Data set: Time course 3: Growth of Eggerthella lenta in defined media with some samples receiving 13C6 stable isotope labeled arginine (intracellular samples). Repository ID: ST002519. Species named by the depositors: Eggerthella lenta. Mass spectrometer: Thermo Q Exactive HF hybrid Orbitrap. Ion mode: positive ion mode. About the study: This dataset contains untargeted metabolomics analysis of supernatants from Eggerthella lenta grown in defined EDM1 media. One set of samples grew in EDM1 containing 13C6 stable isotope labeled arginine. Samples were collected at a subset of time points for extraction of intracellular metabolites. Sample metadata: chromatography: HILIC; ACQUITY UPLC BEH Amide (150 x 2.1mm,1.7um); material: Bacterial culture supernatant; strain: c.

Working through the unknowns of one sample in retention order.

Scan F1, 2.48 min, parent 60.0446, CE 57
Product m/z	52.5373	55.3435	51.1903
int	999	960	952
Best ion formula, uncertain: C2H6NO+. May be an in-source fragment. Some main peaks are unassigned, so the spectrum may be mixed.

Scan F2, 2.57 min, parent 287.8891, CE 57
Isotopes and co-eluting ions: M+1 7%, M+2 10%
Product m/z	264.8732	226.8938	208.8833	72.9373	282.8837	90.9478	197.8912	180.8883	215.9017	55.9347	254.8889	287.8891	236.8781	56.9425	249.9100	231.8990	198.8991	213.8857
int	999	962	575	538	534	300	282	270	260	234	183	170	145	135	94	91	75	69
Likely inorganic or metal-containing ion. Estimated probability 0.80.

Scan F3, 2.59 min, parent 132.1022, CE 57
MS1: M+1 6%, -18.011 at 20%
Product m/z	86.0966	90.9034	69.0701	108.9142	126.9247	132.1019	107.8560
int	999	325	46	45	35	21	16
Tentatively Leucine, CC(C)CC(N)C(=O)O or a related isomer (C6H13NO2, [M+H]+). Estimated probability 0.55.
Chance of each structure for C6H13NO2 [M+H]+: Leucine, CC(C)CC(N)C(=O)O (55%); Isoleucine, CCC(C)C(N)C(=O)O (10%); other (35%)
Annotated peaks: 132.1019: C6H14NO2+ (precursor); 86.0966: C5H12N+ (loss of CH2O2); 69.0701: C5H9+ (loss of CH5NO2)
